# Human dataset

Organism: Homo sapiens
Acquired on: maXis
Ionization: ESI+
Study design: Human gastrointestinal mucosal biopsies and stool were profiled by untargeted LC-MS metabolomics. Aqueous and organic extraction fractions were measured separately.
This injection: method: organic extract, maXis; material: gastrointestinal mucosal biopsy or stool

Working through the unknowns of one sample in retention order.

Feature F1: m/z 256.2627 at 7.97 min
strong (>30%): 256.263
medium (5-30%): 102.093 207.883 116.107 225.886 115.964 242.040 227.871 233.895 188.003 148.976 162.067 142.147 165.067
Best ion formula, uncertain: C16H34NO+.

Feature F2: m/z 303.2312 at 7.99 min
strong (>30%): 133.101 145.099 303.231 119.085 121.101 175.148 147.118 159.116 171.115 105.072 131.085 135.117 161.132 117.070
Probably FA 20:5, C20H30O2, as [M+H]+. (p = 0.83).
Annotated peaks: 105.072 C8H9+; 117.070 C9H9+; 119.085 C9H11+; 121.101 C9H13+; 131.085 C10H11+; 133.101 C10H13+; 135.117 C10H15+; 147.118 C11H15+; 159.116 C12H15+; 161.132 C12H17+; 175.148 C13H19+; 303.231 C20H31O2+ precursor

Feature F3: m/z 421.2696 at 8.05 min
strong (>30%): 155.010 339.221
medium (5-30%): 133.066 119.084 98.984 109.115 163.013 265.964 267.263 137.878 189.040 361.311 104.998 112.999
Best ion formula, uncertain: C21H42O6P+. This scan alone may not settle the call.

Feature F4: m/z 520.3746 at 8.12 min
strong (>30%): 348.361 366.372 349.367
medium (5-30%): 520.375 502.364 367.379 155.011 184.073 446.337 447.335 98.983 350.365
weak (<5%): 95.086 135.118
Probably LPE O-22:2, C27H54NO6P, as [M+H]+. (p = 0.85).
Annotated peaks: 95.086 C7H11+; 98.983 H4O4P+; 155.011 C3H8O5P+; 184.073 C5H15NO4P+; 348.361 C24H46N+; 366.372 C24H48NO+; 446.337 C24H49NO4P+; 502.364 C27H53NO5P+; 520.375 C27H55NO6P+ precursor

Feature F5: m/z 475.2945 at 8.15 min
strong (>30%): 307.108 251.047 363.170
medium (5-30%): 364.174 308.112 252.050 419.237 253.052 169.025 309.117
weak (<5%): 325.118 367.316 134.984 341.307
[M+H]+ of C28H43O4P; best candidate, uncertain: bis(2,4-ditert-butylphenyl) hydrogen phosphate, CC(C)(C)c1ccc(OP(=O)(O)Oc2ccc(C(C)(C)C)cc2C(C)(C)C)c(C(C)(C)C)c1. Likely class: Organic phosphoric acids and derivatives. (p = 0.55).
Possible structures for C28H43O4P [M+H]+ (probability): bis(2,4-ditert-butylphenyl) hydrogen phosphate, CC(C)(C)c1ccc(OP(=O)(O)Oc2ccc(C(C)(C)C)cc2C(C)(C)C)c(C(C)(C)C)c1 0.55; not listed 0.45
Annotated peaks: 251.047 C12H12O4P+; 307.108 C16H20O4P+; 363.170 C20H28O4P+; 419.237 C24H36O4P+

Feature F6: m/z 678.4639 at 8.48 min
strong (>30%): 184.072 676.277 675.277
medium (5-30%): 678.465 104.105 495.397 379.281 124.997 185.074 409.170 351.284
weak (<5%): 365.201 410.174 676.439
Best ion formula, uncertain: C35H69NO9P+. Likely class: Glycerophospholipids. This scan alone may not settle the call. (p = 0.87).
Annotated peaks: 184.072 C5H15NO4P+; 495.397 C30H56O3P+; 678.465 C35H69NO9P+ precursor

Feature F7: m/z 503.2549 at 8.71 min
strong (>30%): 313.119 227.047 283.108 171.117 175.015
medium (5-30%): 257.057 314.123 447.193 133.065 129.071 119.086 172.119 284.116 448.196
Best ion formula, uncertain: C28H40O6P+. (p = 0.52).
Annotated peaks: 119.086 C9H11+; 129.071 C10H9+; 133.065 C9H9O+; 171.117 C13H15+; 175.015 C6H8O4P+; 227.047 C10H12O4P+; 257.057 C11H14O5P+; 283.108 C14H20O4P+; 313.119 C15H22O5P+; 447.193 C24H32O6P+

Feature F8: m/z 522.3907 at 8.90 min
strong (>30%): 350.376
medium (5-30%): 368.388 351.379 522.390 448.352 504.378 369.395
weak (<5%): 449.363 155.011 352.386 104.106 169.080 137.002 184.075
A weak lead: LPE O-22:1, C27H56NO6P, [M+H]+. (p = 0.85).
Annotated peaks: 350.376 C24H48N+; 368.388 C24H50NO+; 448.352 C24H51NO4P+; 504.378 C27H55NO5P+; 522.390 C27H57NO6P+ precursor

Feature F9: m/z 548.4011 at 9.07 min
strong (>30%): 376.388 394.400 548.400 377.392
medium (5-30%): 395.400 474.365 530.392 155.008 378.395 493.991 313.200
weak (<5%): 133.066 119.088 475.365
Best ion formula, uncertain: C29H59NO6P+. This scan alone may not settle the call.

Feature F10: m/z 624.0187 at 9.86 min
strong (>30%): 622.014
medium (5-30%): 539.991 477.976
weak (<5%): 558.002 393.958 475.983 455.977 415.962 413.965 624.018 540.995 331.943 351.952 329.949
Likely inorganic or metal-containing ion. (p = 0.80)

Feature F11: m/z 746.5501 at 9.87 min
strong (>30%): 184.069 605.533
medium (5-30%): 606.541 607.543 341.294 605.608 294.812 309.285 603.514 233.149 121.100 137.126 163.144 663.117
Losses from the precursor: C2H8NO4P to 605.533. Small ions: 163.144 C7H19N2O2+. No confident formula. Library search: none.

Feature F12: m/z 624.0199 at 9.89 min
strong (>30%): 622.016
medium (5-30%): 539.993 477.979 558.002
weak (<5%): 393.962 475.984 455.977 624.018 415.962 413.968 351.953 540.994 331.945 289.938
Likely inorganic or metal-containing ion. (p = 0.80)

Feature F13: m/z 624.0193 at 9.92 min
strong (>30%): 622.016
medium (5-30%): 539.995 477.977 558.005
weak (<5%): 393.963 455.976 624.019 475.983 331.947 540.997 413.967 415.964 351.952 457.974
Likely inorganic or metal-containing ion. (p = 0.80)

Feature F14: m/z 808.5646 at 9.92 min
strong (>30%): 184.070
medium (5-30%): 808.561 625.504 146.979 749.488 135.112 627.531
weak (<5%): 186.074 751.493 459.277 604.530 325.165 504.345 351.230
Best ion formula, uncertain: C42H83NO11P+. This scan alone may not settle the call.

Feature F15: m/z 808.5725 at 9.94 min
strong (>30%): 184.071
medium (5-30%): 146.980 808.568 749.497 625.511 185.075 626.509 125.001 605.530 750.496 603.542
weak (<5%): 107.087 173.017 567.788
Best ion formula, uncertain: C42H83NO11P+.

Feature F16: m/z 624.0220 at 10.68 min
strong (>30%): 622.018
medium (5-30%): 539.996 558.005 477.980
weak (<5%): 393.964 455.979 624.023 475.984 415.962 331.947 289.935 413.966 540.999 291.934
Likely inorganic or metal-containing ion. (p = 0.80)

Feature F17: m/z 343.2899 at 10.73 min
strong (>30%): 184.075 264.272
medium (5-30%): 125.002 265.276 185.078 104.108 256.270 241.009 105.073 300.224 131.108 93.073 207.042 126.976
Small ions: 104.108 C5H14NO+. No confident formula. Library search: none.

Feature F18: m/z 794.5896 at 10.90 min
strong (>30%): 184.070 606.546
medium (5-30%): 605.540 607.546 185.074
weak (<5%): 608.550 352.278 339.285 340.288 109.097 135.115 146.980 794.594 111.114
Best ion formula, uncertain: C42H85NO10P+.

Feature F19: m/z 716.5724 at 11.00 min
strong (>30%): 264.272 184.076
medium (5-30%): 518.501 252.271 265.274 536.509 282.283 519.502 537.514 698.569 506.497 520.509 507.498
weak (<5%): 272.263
Losses from the precursor: C6H12O6 to 536.509. No confident formula. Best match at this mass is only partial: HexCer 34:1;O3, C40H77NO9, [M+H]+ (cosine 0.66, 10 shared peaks).

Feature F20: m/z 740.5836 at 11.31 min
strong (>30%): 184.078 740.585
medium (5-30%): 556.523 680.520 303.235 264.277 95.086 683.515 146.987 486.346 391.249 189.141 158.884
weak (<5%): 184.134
Best ion formula, uncertain: C44H79NNaO6+. This ion alone may not settle the call.

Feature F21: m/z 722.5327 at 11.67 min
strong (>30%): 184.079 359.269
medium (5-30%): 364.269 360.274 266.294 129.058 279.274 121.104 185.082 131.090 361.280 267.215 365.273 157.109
Best ion formula, uncertain: C38H77NO9P+.

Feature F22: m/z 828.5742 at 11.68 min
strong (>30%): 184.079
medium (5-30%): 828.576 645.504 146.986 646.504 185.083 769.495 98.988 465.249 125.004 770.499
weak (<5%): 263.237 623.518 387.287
Best ion formula, uncertain: C45H83NO10P+. Some main peaks are unassigned, so the spectrum may be mixed.

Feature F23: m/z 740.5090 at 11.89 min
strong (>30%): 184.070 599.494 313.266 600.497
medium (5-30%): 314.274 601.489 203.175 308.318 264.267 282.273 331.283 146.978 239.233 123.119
Losses from the precursor: C2H8NO4P to 599.494. Small ions: 123.119 C9H15+. No confident formula. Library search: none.

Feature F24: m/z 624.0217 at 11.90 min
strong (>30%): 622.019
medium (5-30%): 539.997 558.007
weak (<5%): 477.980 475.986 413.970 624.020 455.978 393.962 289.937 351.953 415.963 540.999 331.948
Likely inorganic or metal-containing ion. (p = 0.80)

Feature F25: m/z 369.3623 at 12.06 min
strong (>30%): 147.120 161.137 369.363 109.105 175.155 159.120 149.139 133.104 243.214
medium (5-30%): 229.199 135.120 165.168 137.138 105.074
Small ions: 149.139 C5H17N4O+. No confident formula. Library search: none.

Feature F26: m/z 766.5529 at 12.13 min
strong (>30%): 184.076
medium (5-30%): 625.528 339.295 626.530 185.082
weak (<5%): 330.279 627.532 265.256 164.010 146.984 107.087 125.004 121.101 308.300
Best ion formula, uncertain: C40H81NO10P+. This scan alone may not settle the call. (p = 0.76).
Annotated peaks: 184.076 C12H10NO+; 330.279 C22H36NO+; 626.530 C37H73NO4P+

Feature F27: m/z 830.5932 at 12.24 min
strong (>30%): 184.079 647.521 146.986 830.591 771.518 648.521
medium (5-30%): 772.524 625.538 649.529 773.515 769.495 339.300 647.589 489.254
Losses from the precursor: C3H9N to 771.518. No confident formula. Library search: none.

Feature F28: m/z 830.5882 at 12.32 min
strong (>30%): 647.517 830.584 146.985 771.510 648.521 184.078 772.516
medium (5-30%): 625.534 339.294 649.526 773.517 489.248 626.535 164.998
Best ion formula, uncertain: C43H86NNaO10P+. This ion alone may not settle the call. (p = 0.53).
Annotated peaks: 146.985 C4H4O4P+; 771.510 C40H77NaO10P+; 772.516 C39H76NNaO10P+; 830.584 C43H86NNaO10P+ precursor

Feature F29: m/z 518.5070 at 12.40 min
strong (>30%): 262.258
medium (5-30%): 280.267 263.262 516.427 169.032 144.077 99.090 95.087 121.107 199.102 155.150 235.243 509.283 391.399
Small ions: 95.087 C7H11+. No confident formula. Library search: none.
